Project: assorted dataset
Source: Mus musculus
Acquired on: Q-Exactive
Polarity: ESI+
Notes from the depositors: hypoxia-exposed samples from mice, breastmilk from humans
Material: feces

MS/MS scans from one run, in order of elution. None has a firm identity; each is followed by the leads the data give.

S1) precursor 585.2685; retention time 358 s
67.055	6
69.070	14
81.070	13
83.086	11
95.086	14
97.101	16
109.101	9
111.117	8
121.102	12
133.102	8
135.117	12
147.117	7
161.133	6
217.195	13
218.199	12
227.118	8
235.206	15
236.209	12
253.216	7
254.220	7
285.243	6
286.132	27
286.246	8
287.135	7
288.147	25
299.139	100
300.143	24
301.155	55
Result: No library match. Formula: undetermined. Low-mass fragments fit 161.133 C12H17+, 147.117 C11H15+, 135.117 C10H15+, 133.102 C10H13+, 121.102 C9H13+, 111.117 C8H15+, 109.101 C8H13+, 97.101 C7H13+, 95.086 C7H11+, 83.086 C6H11+, 81.070 C6H9+, 69.070 C5H9+, 67.055 C5H7+.

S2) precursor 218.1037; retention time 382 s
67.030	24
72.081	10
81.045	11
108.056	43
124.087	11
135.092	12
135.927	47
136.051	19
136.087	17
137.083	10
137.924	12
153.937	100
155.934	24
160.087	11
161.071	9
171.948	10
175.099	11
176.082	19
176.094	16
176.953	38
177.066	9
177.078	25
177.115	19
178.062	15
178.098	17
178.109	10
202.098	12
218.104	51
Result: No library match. Formula: undetermined. Neutral losses: C2H2O to 176.094, HNCO to 175.099. Low-mass fragments fit 161.071 C9H9N2O+, 160.087 C9H10N3+, 137.083 C6H9N4+, 136.087 C7H10N3+, 135.092 C8H11N2+, 124.087 C6H10N3+, 108.056 C5H6N3+, 81.045 C4H5N2+, 72.081 C4H10N+, 67.030 C3H3N2+.

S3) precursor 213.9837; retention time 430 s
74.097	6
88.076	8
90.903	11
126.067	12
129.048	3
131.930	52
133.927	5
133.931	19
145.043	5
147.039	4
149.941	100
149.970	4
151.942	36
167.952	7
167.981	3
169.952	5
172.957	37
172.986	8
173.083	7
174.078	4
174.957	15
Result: Reads as inorganic or metal-containing ion.

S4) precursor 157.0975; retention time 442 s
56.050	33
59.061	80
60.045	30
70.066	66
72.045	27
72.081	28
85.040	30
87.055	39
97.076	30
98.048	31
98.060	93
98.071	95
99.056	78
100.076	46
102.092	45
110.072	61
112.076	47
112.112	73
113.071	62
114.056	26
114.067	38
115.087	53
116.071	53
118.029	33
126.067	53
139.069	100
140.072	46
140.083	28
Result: Composition C7H13N2O2+; not identified further.
Peaks: 56.050: C3H6N+ loss of C4H7NO2; 59.061: C2H7N2+ loss of C5H6O2; 60.045: C2H6NO+ loss of C5H7NO; 70.066: C4H8N+ loss of C3H5NO2; 72.045: C3H6NO+ loss of C4H7NO; 72.081: C4H10N+ loss of C3H3NO2; 85.040: C3H5N2O+ loss of C4H8O; 87.055: C3H7N2O+ loss of C4H6O; 97.076: C5H9N2+ loss of C2H4O2; 98.060: C5H8NO+ loss of C2H5NO; 99.056: C4H7N2O+ loss of C3H6O; 100.076: C5H10NO+ loss of C2H3NO; 102.092: C5H12NO+ loss of C2HNO; 112.076: C6H10NO+ loss of CH3NO; 113.071: C5H9N2O+ loss of C2H4O; 114.056: C5H8NO2+ loss of C2H5N; 115.087: C5H11N2O+ loss of C2H2O; 116.071: C5H10NO2+ loss of C2H3N

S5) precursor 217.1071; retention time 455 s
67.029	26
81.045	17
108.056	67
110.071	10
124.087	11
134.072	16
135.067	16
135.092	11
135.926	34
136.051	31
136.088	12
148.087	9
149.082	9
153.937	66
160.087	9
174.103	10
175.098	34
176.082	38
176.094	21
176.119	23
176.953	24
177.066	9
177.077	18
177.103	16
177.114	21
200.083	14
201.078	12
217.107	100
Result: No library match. Formula: undetermined. Low-mass fragments fit 174.103 C10H12N3+, 160.087 C9H10N3+, 149.082 C7H9N4+, 148.087 C8H10N3+, 136.088 C7H10N3+, 135.092 C8H11N2+, 135.067 C6H7N4+, 134.072 C7H8N3+, 124.087 C6H10N3+, 110.071 C5H8N3+, 108.056 C5H6N3+, 81.045 C4H5N2+, 67.029 C3H3N2+.

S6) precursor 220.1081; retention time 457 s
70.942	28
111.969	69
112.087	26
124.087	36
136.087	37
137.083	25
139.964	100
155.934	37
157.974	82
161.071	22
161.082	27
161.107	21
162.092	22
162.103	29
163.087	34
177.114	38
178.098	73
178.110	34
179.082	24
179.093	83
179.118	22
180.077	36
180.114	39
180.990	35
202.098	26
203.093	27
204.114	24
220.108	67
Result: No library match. Formula: undetermined. Neutral losses: H2O to 202.098, C2H2O to 178.098. Low-mass fragments fit 163.087 C9H11N2O+, 162.103 C9H12N3+, 161.107 C10H13N2+, 161.082 C8H9N4+, 161.071 C9H9N2O+, 136.087 C7H10N3+, 124.087 C6H10N3+, 112.087 C5H10N3+.

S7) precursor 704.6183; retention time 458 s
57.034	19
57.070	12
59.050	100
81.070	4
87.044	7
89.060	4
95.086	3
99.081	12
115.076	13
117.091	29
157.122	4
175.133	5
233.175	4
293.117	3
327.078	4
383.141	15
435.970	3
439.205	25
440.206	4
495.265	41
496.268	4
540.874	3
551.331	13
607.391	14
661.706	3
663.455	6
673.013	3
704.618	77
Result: Tentatively the lipid Cer 42:1;O4 (C42H83NO5, [M+Na]+). This ion alone may not settle the call.
Peaks: 57.034: C3H5O+; 57.070: C4H9+; 59.050: C3H7O+; 87.044: C4H7O2+; 99.081: C6H11O+; 115.076: C6H11O2+; 117.091: C6H13O2+; 175.133: C9H19O3+; 704.618: C42H83NNaO5+ precursor

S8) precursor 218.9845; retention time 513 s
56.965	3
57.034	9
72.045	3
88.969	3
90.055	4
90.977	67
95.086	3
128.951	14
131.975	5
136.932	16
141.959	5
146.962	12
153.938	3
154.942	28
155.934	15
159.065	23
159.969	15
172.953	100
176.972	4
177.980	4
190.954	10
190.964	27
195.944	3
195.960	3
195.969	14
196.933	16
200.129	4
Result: Reads as inorganic or metal-containing ion.
